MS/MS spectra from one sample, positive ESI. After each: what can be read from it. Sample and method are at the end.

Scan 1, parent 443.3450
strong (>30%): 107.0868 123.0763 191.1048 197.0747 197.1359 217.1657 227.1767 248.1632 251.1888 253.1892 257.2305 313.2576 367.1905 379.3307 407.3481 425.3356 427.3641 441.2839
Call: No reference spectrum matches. Formula: undetermined. Mass differences fit H2O to 425.3356, CH2O2 + H2O to 379.3307. Low-mass fragments fit 107.0868 C8H11+. RT 426 s.

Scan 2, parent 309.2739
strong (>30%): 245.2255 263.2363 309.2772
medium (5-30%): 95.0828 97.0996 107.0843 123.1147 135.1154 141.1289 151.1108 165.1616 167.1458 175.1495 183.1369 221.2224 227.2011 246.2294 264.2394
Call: Likely the lipid FA 18:2 ethyl ester (C20H36O2, [M+H]+). RT 432 s.
Peaks: 309.2772 = C20H37O2+ precursor | 263.2363 = C18H31O+ | 245.2255 = C18H29+ | 227.2011 = C14H27O2+ | 183.1369 = C11H19O2+ | 151.1108 = C10H15O+ | 141.1289 = C9H17O+ | 107.0843 = C8H11+

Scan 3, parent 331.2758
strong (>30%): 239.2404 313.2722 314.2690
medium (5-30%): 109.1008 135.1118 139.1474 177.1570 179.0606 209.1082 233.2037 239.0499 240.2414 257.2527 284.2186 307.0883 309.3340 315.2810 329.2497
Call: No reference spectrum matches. Formula: undetermined. Low-mass fragments fit 139.1474 C10H19+. RT 427 s.

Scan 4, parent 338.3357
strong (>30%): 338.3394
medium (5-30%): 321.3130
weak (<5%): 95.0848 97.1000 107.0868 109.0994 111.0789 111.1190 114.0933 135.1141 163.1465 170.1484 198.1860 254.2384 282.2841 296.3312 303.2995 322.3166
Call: Composition C22H44NO+; not identified further. A better scan would help confirm this. RT 499 s.

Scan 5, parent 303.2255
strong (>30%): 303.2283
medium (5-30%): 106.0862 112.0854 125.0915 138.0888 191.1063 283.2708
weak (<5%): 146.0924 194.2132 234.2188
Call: Tentative composition C18H32NaO2+. This ion alone may not settle the call. RT 436 s.

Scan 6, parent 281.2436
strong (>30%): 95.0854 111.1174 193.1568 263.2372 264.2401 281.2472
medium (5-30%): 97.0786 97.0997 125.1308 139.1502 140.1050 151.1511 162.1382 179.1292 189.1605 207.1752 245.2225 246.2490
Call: A weak lead: FA 18:2, C18H32O2, [M+H]+. RT 436 s.

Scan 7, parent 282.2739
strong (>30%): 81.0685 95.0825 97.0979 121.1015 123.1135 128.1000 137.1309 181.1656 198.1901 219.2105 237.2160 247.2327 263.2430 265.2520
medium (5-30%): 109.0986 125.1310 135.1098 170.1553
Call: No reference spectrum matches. Formula: undetermined. RT 433 s.

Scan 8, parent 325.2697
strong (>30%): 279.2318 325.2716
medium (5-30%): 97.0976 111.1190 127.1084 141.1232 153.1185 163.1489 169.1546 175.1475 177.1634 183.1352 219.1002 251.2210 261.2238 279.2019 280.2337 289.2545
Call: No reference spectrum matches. Candidate ion formulas, none certain: C20H37O3+ (36% of fragment height). Mass differences fit C2H6O to 279.2318. Low-mass fragments fit 163.1489 C12H19+. RT 448 s.

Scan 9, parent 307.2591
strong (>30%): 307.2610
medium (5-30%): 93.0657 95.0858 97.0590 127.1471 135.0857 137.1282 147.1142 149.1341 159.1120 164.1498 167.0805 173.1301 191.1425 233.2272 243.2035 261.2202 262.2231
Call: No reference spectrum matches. Formula: undetermined. Mass differences fit C2H6O to 261.2202. Low-mass fragments fit 127.1471 C9H19+. RT 420 s.

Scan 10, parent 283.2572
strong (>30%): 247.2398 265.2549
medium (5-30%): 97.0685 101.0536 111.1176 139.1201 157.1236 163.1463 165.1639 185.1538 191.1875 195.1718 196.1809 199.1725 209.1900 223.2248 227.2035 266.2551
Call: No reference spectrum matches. Formula: undetermined. Mass differences fit 2 H2O to 247.2398. RT 459 s.

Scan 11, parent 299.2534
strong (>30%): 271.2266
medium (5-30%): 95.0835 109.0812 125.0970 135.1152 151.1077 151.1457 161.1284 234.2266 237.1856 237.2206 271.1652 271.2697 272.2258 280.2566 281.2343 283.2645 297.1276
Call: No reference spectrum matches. Candidate ion formulas, none certain: C18H35O3+ (32% of fragment height). Mass differences fit C2H4 to 271.2266. RT 428 s.

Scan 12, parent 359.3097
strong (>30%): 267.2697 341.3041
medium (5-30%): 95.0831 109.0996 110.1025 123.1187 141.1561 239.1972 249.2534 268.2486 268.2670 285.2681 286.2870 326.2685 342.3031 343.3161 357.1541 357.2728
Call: A weak lead: MG 18:0, C21H42O4, [M+H]+. RT 463 s.
Peaks: 341.3041 = C21H41O3+ | 267.2697 = C18H35O+ | 123.1187 = C9H15+

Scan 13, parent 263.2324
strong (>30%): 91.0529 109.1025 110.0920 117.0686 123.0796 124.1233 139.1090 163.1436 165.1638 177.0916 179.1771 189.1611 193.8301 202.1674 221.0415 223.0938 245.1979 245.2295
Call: Tentative composition C18H31O+. Possibly formed in the source. RT 436 s.

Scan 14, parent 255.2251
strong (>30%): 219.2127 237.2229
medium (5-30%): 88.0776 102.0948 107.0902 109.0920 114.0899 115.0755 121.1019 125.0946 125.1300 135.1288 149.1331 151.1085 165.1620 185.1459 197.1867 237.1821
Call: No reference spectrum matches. Formula: undetermined. RT 426 s.

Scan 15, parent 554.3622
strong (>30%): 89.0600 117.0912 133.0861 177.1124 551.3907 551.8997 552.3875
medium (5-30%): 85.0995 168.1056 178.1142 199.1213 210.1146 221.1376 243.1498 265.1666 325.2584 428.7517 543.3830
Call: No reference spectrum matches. Formula: undetermined. Low-mass fragments fit 89.0600 C4H9O2+. Possible markers: 89.0600 (polyethylene glycol unit). RT 487 s.

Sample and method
Species: Mus musculus
Mass spectrometer: maXis
Preparation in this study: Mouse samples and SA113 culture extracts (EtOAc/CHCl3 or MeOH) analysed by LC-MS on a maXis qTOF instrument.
This injection: group: G1
Title: Staphylococcus aureus SA113 - Mice atopic dermatitis experiments
Tags: atopic dermatitis, Staphylococcus aureus
